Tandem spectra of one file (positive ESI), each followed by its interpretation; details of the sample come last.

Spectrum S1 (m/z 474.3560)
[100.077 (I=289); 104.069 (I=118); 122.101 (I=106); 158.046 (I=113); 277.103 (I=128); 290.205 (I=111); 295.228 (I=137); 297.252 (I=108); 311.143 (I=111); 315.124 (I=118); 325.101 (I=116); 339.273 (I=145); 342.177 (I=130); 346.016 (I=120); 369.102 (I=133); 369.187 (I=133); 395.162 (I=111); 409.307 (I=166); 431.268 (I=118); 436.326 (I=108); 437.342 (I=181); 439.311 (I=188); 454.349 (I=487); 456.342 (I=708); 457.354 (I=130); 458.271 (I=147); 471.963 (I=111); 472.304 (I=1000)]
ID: Mass differences fit H2O to 456.342, HF to 454.349. Small ions: 104.069 C4H10NO2+, 100.077 C5H10NO+. Formula: undetermined. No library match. Observed at 17.6 min.

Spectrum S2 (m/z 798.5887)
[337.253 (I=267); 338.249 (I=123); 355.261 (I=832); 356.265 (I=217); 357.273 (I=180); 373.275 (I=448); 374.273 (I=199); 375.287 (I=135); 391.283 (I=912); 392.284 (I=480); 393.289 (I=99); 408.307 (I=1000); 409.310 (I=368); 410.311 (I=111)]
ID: [2M+NH4]+ of C24H38O4; best candidate, uncertain: 3a,7k-chenodeoxy-cholic-acid, CC(CCC(=O)O)C1CCC2C3C(=O)CC4CC(O)CCC4(C)C3CCC12C. This ion alone may not settle the call. Confidence 0.56. Observed at 18.3 min.
Peaks: 408.307 = C24H42NO4+ | 391.283 = C24H39O4+ | 375.287 = C24H39O3+ | 357.273 = C24H37O2+ | 355.261 = C24H35O2+

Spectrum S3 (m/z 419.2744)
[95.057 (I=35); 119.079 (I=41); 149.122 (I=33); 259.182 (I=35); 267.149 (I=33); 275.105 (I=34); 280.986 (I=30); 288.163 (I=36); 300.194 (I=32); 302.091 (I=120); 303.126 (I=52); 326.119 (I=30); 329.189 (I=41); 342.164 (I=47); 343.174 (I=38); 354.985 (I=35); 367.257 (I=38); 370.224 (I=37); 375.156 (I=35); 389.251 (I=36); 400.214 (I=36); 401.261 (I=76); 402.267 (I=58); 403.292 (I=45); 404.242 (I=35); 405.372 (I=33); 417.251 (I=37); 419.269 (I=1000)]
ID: Mass differences fit H2O to 401.261. Small ions: 119.079 C4H11N2O2+. Formula: undetermined. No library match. Observed at 19.3 min.

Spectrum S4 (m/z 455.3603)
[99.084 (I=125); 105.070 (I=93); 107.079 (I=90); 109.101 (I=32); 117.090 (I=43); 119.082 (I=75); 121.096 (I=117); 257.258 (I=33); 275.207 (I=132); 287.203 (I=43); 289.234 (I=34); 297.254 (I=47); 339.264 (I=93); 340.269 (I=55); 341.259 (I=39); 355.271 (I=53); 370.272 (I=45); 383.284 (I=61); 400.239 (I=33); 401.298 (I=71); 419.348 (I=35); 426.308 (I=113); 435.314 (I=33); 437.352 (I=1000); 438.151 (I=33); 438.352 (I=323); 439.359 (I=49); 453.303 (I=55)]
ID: Small ions: 107.079 C3H11N2O2+. Ranked ion formulas (unconfirmed): C27H48N2NaO2+ (score 0.15, explains 74%). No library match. Observed at 19.2 min.

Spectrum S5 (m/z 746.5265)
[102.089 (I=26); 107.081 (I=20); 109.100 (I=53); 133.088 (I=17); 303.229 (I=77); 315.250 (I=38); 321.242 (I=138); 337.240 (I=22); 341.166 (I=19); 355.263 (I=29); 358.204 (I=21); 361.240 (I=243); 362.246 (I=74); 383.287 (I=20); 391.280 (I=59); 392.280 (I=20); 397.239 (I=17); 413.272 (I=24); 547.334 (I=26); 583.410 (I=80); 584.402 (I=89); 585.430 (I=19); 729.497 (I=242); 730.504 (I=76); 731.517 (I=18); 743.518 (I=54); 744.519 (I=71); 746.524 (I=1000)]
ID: Mass differences fit NH3 to 729.497. Ranked ion formulas (unconfirmed): C40H77NO9P+ (score 0.17, explains 92%). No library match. Observed at 18.7 min.

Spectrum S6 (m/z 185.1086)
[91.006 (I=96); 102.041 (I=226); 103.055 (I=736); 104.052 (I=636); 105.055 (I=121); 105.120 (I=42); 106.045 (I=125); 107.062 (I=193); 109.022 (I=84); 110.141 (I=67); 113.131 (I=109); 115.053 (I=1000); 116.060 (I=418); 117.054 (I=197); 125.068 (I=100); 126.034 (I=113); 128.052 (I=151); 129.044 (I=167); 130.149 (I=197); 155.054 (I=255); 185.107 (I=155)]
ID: Mass differences fit C4H8 to 129.044, C3H9N to 126.034, C6H6 to 107.062. Formula: undetermined. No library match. Observed at 17.4 min.

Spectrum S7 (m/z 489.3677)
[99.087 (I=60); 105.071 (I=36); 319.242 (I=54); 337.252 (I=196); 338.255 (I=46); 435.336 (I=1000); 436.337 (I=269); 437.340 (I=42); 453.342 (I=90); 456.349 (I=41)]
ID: Tentative composition C29H49N2O4+. Confidence 0.51. Observed at 16.2 min.
Peaks: 453.342 = C29H45N2O2+ (2 H2O lost) | 435.336 = C29H43N2O+ (3 H2O lost)

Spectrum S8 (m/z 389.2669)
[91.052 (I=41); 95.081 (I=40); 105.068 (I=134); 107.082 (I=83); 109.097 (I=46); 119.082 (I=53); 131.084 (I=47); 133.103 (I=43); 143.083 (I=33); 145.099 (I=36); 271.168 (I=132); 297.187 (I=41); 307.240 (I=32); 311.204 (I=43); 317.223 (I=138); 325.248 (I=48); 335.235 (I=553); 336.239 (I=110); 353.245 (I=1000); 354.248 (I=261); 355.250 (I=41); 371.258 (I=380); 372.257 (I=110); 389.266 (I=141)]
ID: Likely formula C24H36O4 ([M+H]+, ion C24H37O4+). Confidence 0.79. Observed at 15.0 min.
Peaks: 389.266 = precursor | 371.258 = C24H35O3+ (H2O lost) | 353.245 = C24H33O2+ (2 H2O lost) | 335.235 = C24H31O+ (3 H2O lost) | 325.248 = C23H33O+ (CH2O2 + H2O lost) | 317.223 = C24H29+ (H8O4 lost) | 271.168 = C18H23O2+ (C6H14O2 lost) | 131.084 = C10H11+ | 105.068 = C8H9+ | 91.052 = C7H7+

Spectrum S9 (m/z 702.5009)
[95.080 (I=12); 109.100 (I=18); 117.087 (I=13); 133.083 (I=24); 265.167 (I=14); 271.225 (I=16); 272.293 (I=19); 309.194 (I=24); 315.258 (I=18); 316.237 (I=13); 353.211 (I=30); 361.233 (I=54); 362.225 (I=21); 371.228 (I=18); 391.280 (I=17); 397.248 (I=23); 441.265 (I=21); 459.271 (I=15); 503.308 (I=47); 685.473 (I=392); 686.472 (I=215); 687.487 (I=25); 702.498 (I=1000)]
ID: Mass differences fit NH3 to 685.473. Ranked ion formulas (unconfirmed): C40H68N3O7+ (score 0.20, explains 100%). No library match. Observed at 18.6 min.

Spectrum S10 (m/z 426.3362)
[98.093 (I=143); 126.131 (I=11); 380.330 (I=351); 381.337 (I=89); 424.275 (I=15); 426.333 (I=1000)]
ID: Tentative composition C28H44NO2+. Confidence 0.89. Observed at 16.2 min.
Peaks: 426.333 = precursor | 380.330 = C27H42N+ (CH2O2 lost)

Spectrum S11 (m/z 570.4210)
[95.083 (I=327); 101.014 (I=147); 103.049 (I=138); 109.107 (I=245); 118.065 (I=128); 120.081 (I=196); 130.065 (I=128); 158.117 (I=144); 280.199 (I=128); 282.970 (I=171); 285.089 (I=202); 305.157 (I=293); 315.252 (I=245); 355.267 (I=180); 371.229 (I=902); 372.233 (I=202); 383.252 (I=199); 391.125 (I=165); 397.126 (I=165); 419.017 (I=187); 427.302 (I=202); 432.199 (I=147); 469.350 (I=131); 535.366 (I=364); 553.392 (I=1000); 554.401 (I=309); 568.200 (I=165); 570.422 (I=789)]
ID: Mass differences fit NH3 to 553.392. Formula: undetermined. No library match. Observed at 18.5 min.

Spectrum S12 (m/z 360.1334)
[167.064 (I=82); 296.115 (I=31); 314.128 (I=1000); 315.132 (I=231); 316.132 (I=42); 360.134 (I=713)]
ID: [M+H]+ of C21H17N3O3; best candidate, uncertain: O=C(NC(Cc1ccccc1)C(=O)O)c1nccc2c1[nH]c1ccccc12. Confidence 0.65. Observed at 19.6 min.
Chance of each structure for C21H17N3O3 [M+H]+: O=C(NC(Cc1ccccc1)C(=O)O)c1nccc2c1[nH]c1ccccc12 (0.65) | O=C(NC(Cc1ccccc1)C(=O)O)c1cc2c(cn1)[nH]c1ccccc12 (0.04) | none of these (0.31)
Peaks: 360.134 = precursor | 314.128 = C20H16N3O+ (CH2O2 lost)

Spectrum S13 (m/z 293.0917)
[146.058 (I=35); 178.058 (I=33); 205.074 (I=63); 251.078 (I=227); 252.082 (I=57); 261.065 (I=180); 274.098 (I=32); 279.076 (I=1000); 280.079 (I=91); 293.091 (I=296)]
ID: Likely formula C17H12N2O3 ([M+H]+, ion C17H13N2O3+). Confidence 0.87. Observed at 18.4 min.
Chance of each structure for C17H12N2O3 [M+H]+: methyl 1-(furan-3-yl)-9H-pyrido[3,4-b]indole-3-carboxylate, COC(=O)c1cc2c([nH]c3ccccc32)c(-c2ccoc2)n1 (0.43) | methyl 1-(furan-2-yl)-9H-pyrido[3,4-b]indole-3-carboxylate, COC(=O)c1cc2c([nH]c3ccccc32)c(-c2ccco2)n1 (0.18) | COC(=O)c1ccnc2cc(-c3cc4ccccc4o3)[nH]c12 (0.07) | none of these (0.32)
Peaks: 293.091 = precursor | 279.076 = C16H11N2O3+ (CH2 lost) | 261.065 = C16H9N2O2+ (CH4O lost) | 251.078 = C15H11N2O2+ (C2H2O lost) | 205.074 = C14H9N2+ (C3H4O3 lost)

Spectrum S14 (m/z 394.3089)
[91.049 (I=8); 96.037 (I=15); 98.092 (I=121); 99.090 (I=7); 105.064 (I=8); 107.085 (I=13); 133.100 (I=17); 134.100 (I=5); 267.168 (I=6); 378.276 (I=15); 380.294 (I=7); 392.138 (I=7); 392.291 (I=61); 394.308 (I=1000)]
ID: Likely formula C27H39NO ([M+H]+, ion C27H40NO+). Observed at 14.9 min.

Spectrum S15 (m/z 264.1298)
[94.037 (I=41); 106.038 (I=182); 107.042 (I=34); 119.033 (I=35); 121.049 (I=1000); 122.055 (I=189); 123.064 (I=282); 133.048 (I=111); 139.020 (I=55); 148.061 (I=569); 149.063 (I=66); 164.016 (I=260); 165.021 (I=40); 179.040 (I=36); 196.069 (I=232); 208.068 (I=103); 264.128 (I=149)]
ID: Formula: undetermined. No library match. Observed at 17.1 min.

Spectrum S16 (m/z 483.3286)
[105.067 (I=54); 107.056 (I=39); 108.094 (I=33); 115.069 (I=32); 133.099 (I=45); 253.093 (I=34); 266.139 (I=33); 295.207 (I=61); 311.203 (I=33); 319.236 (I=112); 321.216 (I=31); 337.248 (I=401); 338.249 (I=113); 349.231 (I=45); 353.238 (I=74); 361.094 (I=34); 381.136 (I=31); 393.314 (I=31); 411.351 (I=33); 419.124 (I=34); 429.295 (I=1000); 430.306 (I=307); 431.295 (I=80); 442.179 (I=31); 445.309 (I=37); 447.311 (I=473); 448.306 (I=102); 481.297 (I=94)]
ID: Likely formula C27H46O7 ([M+H]+, ion C27H47O7+). This scan alone may not settle the call. Confidence 0.85. Observed at 15.3 min.
Peaks: 447.311 = C27H43O5+ (2 H2O lost) | 431.295 = C23H43O7+ (C4H4 lost) | 429.295 = C27H41O4+ (3 H2O lost) | 337.248 = C24H33O+ (C3H14O6 lost) | 295.207 = C14H31O6+ (C13H16O lost) | 133.099 = C10H13+

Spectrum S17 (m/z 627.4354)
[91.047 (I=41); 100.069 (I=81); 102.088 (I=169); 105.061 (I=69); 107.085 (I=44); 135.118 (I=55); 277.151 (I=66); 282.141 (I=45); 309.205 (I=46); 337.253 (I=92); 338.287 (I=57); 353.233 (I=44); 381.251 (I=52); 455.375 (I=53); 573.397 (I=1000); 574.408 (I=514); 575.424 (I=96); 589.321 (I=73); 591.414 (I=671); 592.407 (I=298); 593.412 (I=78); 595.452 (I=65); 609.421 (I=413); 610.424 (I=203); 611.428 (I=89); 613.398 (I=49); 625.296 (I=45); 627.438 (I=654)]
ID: Tentative composition C37H59N2O6+. Confidence 0.57. Observed at 18.0 min.
Peaks: 627.438 = precursor | 609.421 = C37H57N2O5+ (H2O lost) | 591.414 = C37H55N2O4+ (2 H2O lost) | 574.408 = C34H56NO6+ (C3H3N lost) | 573.397 = C37H53N2O3+ (3 H2O lost) | 455.375 = C27H51O5+ (C10H8N2O lost) | 381.251 = C24H33N2O2+ | 353.233 = C20H33O5+ | 338.287 = C24H36N+ | 309.205 = C18H29O4+ | 135.118 = C10H15+ | 107.085 = C8H11+

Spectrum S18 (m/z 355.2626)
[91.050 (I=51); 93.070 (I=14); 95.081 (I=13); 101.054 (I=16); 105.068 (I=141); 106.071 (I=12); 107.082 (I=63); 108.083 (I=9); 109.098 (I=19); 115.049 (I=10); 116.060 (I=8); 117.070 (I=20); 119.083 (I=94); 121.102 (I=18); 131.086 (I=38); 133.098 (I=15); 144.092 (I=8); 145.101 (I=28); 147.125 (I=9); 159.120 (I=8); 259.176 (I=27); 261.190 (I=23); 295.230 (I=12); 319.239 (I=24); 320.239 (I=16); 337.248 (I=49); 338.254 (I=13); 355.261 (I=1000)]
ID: Tentative composition C24H35O2+. Confidence 0.61. Observed at 16.5 min.
Peaks: 355.261 = precursor | 337.248 = C24H33O+ (H2O lost) | 319.239 = C24H31+ (2 H2O lost) | 145.101 = C11H13+ | 131.086 = C10H11+ | 121.102 = C9H13+ | 119.083 = C9H11+ | 117.070 = C9H9+ | 105.068 = C8H9+ | 93.070 = C7H9+

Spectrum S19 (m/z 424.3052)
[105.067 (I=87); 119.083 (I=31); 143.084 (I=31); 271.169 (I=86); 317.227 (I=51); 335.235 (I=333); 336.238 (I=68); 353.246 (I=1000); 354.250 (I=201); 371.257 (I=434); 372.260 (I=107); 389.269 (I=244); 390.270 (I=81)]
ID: [M+NH4]+ of C24H38O5; probably 7-Ketodeoxycholic acid, CC(CCC(=O)O)C1CCC2C3C(=O)CC4CC(O)CCC4(C)C3CC(O)C12C or a near isomer. Likely class: Steroids and steroid derivatives. Confidence 0.85. Observed at 15.1 min.
Chance of each structure for C24H38O5 [M+NH4]+: 7-Ketodeoxycholic acid, CC(CCC(=O)O)C1CCC2C3C(=O)CC4CC(O)CCC4(C)C3CC(O)C12C (0.47) | none of these (0.53)
Peaks: 389.269 = C24H37O4+ (H2O + NH3 lost) | 371.257 = C24H35O3+ (2 H2O + NH3 lost) | 353.246 = C24H33O2+ (H9NO3 lost) | 335.235 = C24H31O+ (H11NO4 lost) | 105.067 = C8H9+

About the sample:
Sample origin: Bacillus velezensis
MS platform: micrOTOF-Q II
This injection: insecticidal activity class: C; material: bacterial culture extract; extract: ethyl acetate; method: C18 reverse phase, ESI positive, micrOTOF-Q II; medium: A1 liquid medium
Study: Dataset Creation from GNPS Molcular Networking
Keywords: Marine, Bacteria
Accession: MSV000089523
